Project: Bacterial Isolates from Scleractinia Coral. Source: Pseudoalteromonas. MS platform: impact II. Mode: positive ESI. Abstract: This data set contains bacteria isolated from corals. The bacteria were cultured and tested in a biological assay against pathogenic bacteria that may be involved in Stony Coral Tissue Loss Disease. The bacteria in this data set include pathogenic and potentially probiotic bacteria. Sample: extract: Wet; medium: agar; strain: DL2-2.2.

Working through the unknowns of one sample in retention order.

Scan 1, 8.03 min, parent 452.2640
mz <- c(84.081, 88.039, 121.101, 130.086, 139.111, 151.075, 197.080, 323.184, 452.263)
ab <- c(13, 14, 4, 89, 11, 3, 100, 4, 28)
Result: Candidate ion formulas, none certain: C24H38NO7+ (score 0.84, explains 100%). Assuming C24H38NO7+: assigned ions: 197.080 C10H13O4+, 139.111 C9H15O+, 121.101 C9H13+.

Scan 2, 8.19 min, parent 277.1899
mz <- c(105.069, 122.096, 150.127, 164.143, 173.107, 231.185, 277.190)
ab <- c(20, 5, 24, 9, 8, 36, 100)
assignment <- c("C8H9+", "C8H12N+", "C10H16N+", "C11H18N+", "C11H13N2+", "C15H23N2+ (loss of CH2O2)", "C16H25N2O2+ (precursor)")
Result: C16H25N2O2+; most likely C16H24N2O2 as [M+H]+. No structure assigned.
Possible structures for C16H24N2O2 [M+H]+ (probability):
  O=C(O)C1CCCC2C3CC(CN12)C1=CCCCN1C3 (in silico) (8%)
  Cn1ccc2c1CC1(C(=O)O)CCCN1C2C(C)(C)C (6%)
  other (86%)

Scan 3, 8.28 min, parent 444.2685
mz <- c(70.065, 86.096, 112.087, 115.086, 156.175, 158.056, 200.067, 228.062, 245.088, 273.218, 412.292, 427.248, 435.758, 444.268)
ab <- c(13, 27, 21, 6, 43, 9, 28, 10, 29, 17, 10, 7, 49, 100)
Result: Low-mass fragments fit 156.175 C10H22N+, 115.086 C5H11N2O+, 112.087 C5H10N3+, 86.096 C5H12N+, 70.065 C4H8N+. Often a marker: 86.096 (leucine or isoleucine immonium), 70.065 (proline immonium); isomers are possible.

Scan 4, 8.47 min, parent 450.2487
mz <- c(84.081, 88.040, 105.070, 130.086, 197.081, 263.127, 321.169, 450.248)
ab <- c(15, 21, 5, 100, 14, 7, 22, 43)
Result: Candidate ion formulas, none certain: C24H36NO7+ (score 0.59, explains 100%). Assuming C24H36NO7+: main product ions: 321.169 C18H25O5+, 263.127 C15H19O4+, 197.081 C10H13O4+, 105.070 C8H9+.

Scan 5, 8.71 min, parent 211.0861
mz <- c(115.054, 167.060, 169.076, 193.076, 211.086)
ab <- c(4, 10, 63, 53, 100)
assignment <- c("C9H7+ (loss of C4H4N2O)", "C11H7N2+ (loss of C2H4O)", "C11H9N2+ (loss of C2H2O)", "C13H9N2+ (loss of H2O)", "C13H11N2O+ (precursor)")
Result: Likely 1-acetyl beta carboline, CC(=O)c1nccc2c1[nH]c1ccccc12 (C13H10N2O, [M+H]+).
Possible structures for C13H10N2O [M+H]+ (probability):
  1-acetyl beta carboline, CC(=O)c1nccc2c1[nH]c1ccccc12 (74%)
  1-(3H-benzo[e]benzimidazol-2-yl)ethanone, CC(=O)c1nc2c(ccc3ccccc32)[nH]1 (5%)
  other (21%)

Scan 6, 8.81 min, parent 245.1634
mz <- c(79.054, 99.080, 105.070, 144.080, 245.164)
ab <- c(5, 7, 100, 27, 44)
assignment <- c("C6H7+", "C6H11O+", "C8H9+", "C10H10N+", "C15H21N2O+ (precursor)")
Result: Best ion formula, uncertain: C15H21N2O+. This scan alone may not settle the call.
Possible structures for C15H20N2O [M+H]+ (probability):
  Tricladin A, CCC1(C)N=C(C)C(=O)N1CCc1ccccc1 (11%)
  other (89%)

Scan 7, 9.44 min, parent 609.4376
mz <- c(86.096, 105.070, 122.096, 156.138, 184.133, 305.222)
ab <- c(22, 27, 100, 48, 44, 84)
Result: Possibly a dimer of the ion at 305.222. Low-mass fragments fit 156.138 C9H18NO+, 122.096 C8H12N+, 105.070 C8H9+, 86.096 C5H12N+. Often a marker: 86.096 (leucine or isoleucine immonium); isomers are possible. Candidate ion formulas, none certain: C34H62N2O5P+ (score 0.10, explains 100%).

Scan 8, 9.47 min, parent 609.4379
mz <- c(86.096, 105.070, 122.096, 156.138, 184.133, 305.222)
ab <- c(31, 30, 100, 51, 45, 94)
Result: Possibly a dimer of the ion at 305.222. Low-mass fragments fit 156.138 C9H18NO+, 122.096 C8H12N+, 105.070 C8H9+, 86.096 C5H12N+. Often a marker: 86.096 (leucine or isoleucine immonium); isomers are possible. Candidate ion formulas, none certain: C34H62N2O5P+ (score 0.10, explains 100%).

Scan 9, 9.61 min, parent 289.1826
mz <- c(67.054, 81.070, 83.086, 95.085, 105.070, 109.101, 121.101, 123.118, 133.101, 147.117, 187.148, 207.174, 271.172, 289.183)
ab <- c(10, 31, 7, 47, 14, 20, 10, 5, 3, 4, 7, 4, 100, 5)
assignment <- c("C5H7+", "C6H9+", "C6H11+", "C7H11+", "C8H9+", "C8H13+", "C9H13+", NA, NA, "C11H15+", "C14H19+", "C14H23O+ (loss of CH6O2S)", "C15H27O2S+ (loss of H2O)", "C15H29O3S+ (precursor)")
Result: C15H29O3S+; most likely C15H28O3S as [M+H]+. No structure assigned.

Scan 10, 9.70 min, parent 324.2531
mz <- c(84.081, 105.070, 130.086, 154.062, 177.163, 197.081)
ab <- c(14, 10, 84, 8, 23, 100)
assignment <- c("C5H10N+", "C8H9+", "C6H12NO2+", NA, "C13H21+", NA)
Result: Best ion formula, uncertain: C19H34NO3+.

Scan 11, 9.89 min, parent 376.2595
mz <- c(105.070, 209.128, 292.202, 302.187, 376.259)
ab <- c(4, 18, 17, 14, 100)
assignment <- c("C8H9+", "C11H17N2O2+", "C16H26N3O2+ (loss of C5H8O)", "C19H26O3+•", "C21H34N3O3+ (precursor)")
Result: C21H34N3O3+; most likely C21H33N3O3 as [M+H]+. No structure assigned.
Possible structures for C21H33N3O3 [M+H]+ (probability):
  CC(C)(C)C(=O)Nc1cc(NC(=O)C(C)(C)C)cc(NC(=O)C(C)(C)C)c1 (45%)
  N-[3,5-bis(2-methylbutanoylamino)phenyl]-2-methylbutanamide, CCC(C)C(=O)Nc1cc(NC(=O)C(C)CC)cc(NC(=O)C(C)CC)c1 (7%)
  CC(C)(C)C(=O)Nc1ccc(NC(=O)C(C)(C)C)c(NC(=O)C(C)(C)C)c1 (4%)
  N-[3,5-bis(3-methylbutanoylamino)phenyl]-3-methylbutanamide, CC(C)CC(=O)Nc1cc(NC(=O)CC(C)C)cc(NC(=O)CC(C)C)c1 (4%)
  other (40%)

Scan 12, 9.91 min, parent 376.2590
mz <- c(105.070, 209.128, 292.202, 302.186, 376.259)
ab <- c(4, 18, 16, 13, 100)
assignment <- c("C8H9+", "C11H17N2O2+", "C16H26N3O2+ (loss of C5H8O)", "C17H24N3O2+ (loss of C4H10O)", "C21H34N3O3+ (precursor)")
Result: C21H34N3O3+; most likely C21H33N3O3 as [M+H]+. No structure assigned.
Possible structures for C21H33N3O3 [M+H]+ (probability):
  CC(C)(C)C(=O)Nc1cc(NC(=O)C(C)(C)C)cc(NC(=O)C(C)(C)C)c1 (45%)
  N-[3,5-bis(2-methylbutanoylamino)phenyl]-2-methylbutanamide, CCC(C)C(=O)Nc1cc(NC(=O)C(C)CC)cc(NC(=O)C(C)CC)c1 (7%)
  CC(C)(C)C(=O)Nc1ccc(NC(=O)C(C)(C)C)c(NC(=O)C(C)(C)C)c1 (4%)
  N-[3,5-bis(3-methylbutanoylamino)phenyl]-3-methylbutanamide, CC(C)CC(=O)Nc1cc(NC(=O)CC(C)C)cc(NC(=O)CC(C)C)c1 (4%)
  other (40%)

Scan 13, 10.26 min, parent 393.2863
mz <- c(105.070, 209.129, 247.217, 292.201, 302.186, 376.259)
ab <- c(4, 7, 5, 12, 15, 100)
assignment <- c(NA, "C11H17N2O2+", "C16H27N2+", "C16H26N3O2+", NA, "C21H34N3O3+ (loss of NH3)")
Result: Tentatively CC(C)(C)C(=O)Nc1cc(NC(=O)C(C)(C)C)cc(NC(=O)C(C)(C)C)c1 (C21H33N3O3, [M+NH4]+).
Possible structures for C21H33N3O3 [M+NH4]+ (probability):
  CC(C)(C)C(=O)Nc1cc(NC(=O)C(C)(C)C)cc(NC(=O)C(C)(C)C)c1 (64%)
  N-[3,5-bis(2-methylbutanoylamino)phenyl]-2-methylbutanamide, CCC(C)C(=O)Nc1cc(NC(=O)C(C)CC)cc(NC(=O)C(C)CC)c1 (5%)
  other (31%)

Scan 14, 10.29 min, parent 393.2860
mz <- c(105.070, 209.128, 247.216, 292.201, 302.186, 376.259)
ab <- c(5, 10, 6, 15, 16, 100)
assignment <- c("C8H9+", "C11H17N2O2+", "C16H27N2+", "C16H26N3O2+", NA, "C21H34N3O3+ (loss of NH3)")
Result: Tentatively CC(C)(C)C(=O)Nc1cc(NC(=O)C(C)(C)C)cc(NC(=O)C(C)(C)C)c1 (C21H33N3O3, [M+NH4]+).
Possible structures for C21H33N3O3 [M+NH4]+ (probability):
  CC(C)(C)C(=O)Nc1cc(NC(=O)C(C)(C)C)cc(NC(=O)C(C)(C)C)c1 (64%)
  N-[3,5-bis(2-methylbutanoylamino)phenyl]-2-methylbutanamide, CCC(C)C(=O)Nc1cc(NC(=O)C(C)CC)cc(NC(=O)C(C)CC)c1 (5%)
  other (31%)

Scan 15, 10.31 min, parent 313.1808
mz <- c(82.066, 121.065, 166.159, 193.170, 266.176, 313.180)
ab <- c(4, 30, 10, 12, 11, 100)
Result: Low-mass fragments fit 121.065 C8H9O+.

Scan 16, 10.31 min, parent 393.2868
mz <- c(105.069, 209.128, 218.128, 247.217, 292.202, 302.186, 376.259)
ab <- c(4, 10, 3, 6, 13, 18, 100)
assignment <- c(NA, "C11H17N2O2+", NA, "C16H27N2+", "C16H26N3O2+", "C19H26O3+•", "C21H34N3O3+ (loss of NH3)")
Result: Tentatively CC(C)(C)C(=O)Nc1cc(NC(=O)C(C)(C)C)cc(NC(=O)C(C)(C)C)c1 (C21H33N3O3, [M+NH4]+).
Possible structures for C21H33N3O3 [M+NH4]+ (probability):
  CC(C)(C)C(=O)Nc1cc(NC(=O)C(C)(C)C)cc(NC(=O)C(C)(C)C)c1 (64%)
  N-[3,5-bis(2-methylbutanoylamino)phenyl]-2-methylbutanamide, CCC(C)C(=O)Nc1cc(NC(=O)C(C)CC)cc(NC(=O)C(C)CC)c1 (5%)
  other (31%)

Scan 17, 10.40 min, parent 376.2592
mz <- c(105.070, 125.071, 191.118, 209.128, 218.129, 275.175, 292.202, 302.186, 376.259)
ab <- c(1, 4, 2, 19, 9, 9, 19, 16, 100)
assignment <- c("C8H9+", "C6H9N2O+", "C11H15N2O+", "C11H17N2O2+", "C12H16N3O+", "C16H23N2O2+", "C16H26N3O2+ (loss of C5H8O)", "C17H24N3O2+ (loss of C4H10O)", "C21H34N3O3+ (precursor)")
Result: Tentatively CC(C)(C)C(=O)Nc1cc(NC(=O)C(C)(C)C)cc(NC(=O)C(C)(C)C)c1 (C21H33N3O3, [M+H]+).
Possible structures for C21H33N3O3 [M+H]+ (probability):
  CC(C)(C)C(=O)Nc1cc(NC(=O)C(C)(C)C)cc(NC(=O)C(C)(C)C)c1 (69%)
  other (31%)

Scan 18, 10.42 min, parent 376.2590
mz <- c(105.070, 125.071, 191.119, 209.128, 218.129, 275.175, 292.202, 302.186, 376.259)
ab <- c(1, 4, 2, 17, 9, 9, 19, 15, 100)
assignment <- c("C8H9+", "C6H9N2O+", "C11H15N2O+", "C11H17N2O2+", "C12H16N3O+", "C16H23N2O2+", "C16H26N3O2+ (loss of C5H8O)", "C17H24N3O2+ (loss of C4H10O)", "C21H34N3O3+ (precursor)")
Result: Tentatively CC(C)(C)C(=O)Nc1cc(NC(=O)C(C)(C)C)cc(NC(=O)C(C)(C)C)c1 (C21H33N3O3, [M+H]+). Class: Benzene and substituted derivatives.
Possible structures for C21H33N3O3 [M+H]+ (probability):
  CC(C)(C)C(=O)Nc1cc(NC(=O)C(C)(C)C)cc(NC(=O)C(C)(C)C)c1 (69%)
  other (31%)

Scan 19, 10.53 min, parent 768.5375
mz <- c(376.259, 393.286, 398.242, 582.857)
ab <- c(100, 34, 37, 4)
assignment <- c("C21H34N3O3+", "C21H37N4O3+", NA, NA)
Result: Tentatively CC(C)(C)C(=O)Nc1cc(NC(=O)C(C)(C)C)cc(NC(=O)C(C)(C)C)c1 (C21H33N3O3, [2M+NH4]+). Another ion of the same compound would help confirm this.

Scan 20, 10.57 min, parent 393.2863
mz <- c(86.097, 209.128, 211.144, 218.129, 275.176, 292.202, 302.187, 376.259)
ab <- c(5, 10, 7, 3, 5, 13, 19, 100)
assignment <- c("C5H12N+", "C11H17N2O2+", "C11H19N2O2+", NA, "C16H23N2O2+", "C16H26N3O2+", "C19H26O3+•", "C21H34N3O3+ (loss of NH3)")
Result: Tentatively CC(C)(C)C(=O)Nc1cc(NC(=O)C(C)(C)C)cc(NC(=O)C(C)(C)C)c1 (C21H33N3O3, [M+NH4]+).
Possible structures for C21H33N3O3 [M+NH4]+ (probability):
  CC(C)(C)C(=O)Nc1cc(NC(=O)C(C)(C)C)cc(NC(=O)C(C)(C)C)c1 (64%)
  N-[3,5-bis(2-methylbutanoylamino)phenyl]-2-methylbutanamide, CCC(C)C(=O)Nc1cc(NC(=O)C(C)CC)cc(NC(=O)C(C)CC)c1 (5%)
  other (31%)

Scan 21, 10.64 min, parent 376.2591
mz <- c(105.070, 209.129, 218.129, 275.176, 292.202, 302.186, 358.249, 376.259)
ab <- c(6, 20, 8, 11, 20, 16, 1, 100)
assignment <- c("C8H9+", "C11H17N2O2+", "C12H16N3O+", "C16H23N2O2+", "C16H26N3O2+ (loss of C5H8O)", "C17H24N3O2+ (loss of C4H10O)", "C21H32N3O2+ (loss of H2O)", "C21H34N3O3+ (precursor)")
Result: Tentatively CC(C)(C)C(=O)Nc1cc(NC(=O)C(C)(C)C)cc(NC(=O)C(C)(C)C)c1 (C21H33N3O3, [M+H]+).
Possible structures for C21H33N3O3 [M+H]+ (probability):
  CC(C)(C)C(=O)Nc1cc(NC(=O)C(C)(C)C)cc(NC(=O)C(C)(C)C)c1 (67%)
  other (33%)

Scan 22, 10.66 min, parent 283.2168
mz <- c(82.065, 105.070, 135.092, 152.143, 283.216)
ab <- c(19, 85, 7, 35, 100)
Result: Candidate ion formulas, none certain: C19H27N2+ (score 0.88, explains 100%). If right, neutral C19H26N2, [M+H]+. Assuming C19H27N2+: fragment formulas: 152.143 C10H18N+, 135.092 C8H11N2+, 105.070 C8H9+, 82.065 C5H8N+.

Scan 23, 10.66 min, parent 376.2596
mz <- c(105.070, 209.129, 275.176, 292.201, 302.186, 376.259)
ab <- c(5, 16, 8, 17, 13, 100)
assignment <- c("C8H9+", "C11H17N2O2+", NA, "C16H26N3O2+ (loss of C5H8O)", "C17H24N3O2+ (loss of C4H10O)", "C21H34N3O3+ (precursor)")
Result: Tentatively CC(C)(C)C(=O)Nc1cc(NC(=O)C(C)(C)C)cc(NC(=O)C(C)(C)C)c1 (C21H33N3O3, [M+H]+). This scan alone may not settle the call.
Possible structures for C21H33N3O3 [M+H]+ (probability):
  CC(C)(C)C(=O)Nc1cc(NC(=O)C(C)(C)C)cc(NC(=O)C(C)(C)C)c1 (62%)
  other (38%)

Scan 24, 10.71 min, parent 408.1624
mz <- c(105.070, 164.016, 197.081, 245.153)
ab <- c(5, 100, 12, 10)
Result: Candidate ion formulas, none certain: C18H27NNaO8+ (score 0.53, explains 92%). If right, neutral C18H27NO8, [M+Na]+. Assuming C18H27NNaO8+: fragments: 245.153 C16H21O2+, 197.081 C10H13O4+, 164.016 C2H7NNaO6+, 105.070 C8H9+.

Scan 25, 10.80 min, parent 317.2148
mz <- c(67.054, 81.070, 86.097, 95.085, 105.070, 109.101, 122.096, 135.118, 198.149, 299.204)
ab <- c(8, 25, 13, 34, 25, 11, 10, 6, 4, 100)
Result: Mass differences fit H2O to 299.204. Low-mass fragments fit 109.101 C8H13+, 105.070 C8H9+, 95.085 C7H11+, 86.097 C5H12N+, 81.070 C6H9+, 67.054 C5H7+.

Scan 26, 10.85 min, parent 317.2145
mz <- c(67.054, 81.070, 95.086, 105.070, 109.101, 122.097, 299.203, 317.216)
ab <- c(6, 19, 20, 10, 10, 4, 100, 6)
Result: Mass differences fit H2O to 299.203. Low-mass fragments fit 109.101 C8H13+, 105.070 C8H9+, 95.086 C7H11+, 81.070 C6H9+, 67.054 C5H7+. Candidate ion formulas, none certain: C17H33O3S+ (score 0.38, explains 93%).

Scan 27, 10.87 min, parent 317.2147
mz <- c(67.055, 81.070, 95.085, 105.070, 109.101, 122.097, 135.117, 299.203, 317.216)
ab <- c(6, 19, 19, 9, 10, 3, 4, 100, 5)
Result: Mass differences fit H2O to 299.203. Low-mass fragments fit 109.101 C8H13+, 105.070 C8H9+, 95.085 C7H11+, 81.070 C6H9+, 67.055 C5H7+. Candidate ion formulas, none certain: C17H33O3S+ (score 0.28, explains 94%).

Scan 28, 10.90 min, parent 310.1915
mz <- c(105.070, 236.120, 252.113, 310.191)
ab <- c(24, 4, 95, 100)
assignment <- c("C8H9+", NA, "C15H14N3O+ (loss of C4H10)", "C19H24N3O+ (precursor)")
Result: Best ion formula, uncertain: C19H24N3O+.

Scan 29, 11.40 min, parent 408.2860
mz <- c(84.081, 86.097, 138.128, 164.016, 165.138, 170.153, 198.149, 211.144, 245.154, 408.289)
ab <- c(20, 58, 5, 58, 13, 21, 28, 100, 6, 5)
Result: Low-mass fragments fit 170.153 C10H20NO+, 165.138 C10H17N2+, 138.128 C9H16N+, 86.097 C5H12N+, 84.081 C5H10N+. Often a marker: 86.097 (leucine or isoleucine immonium), 84.081 (lysine or pipecolate immonium); isomers are possible.
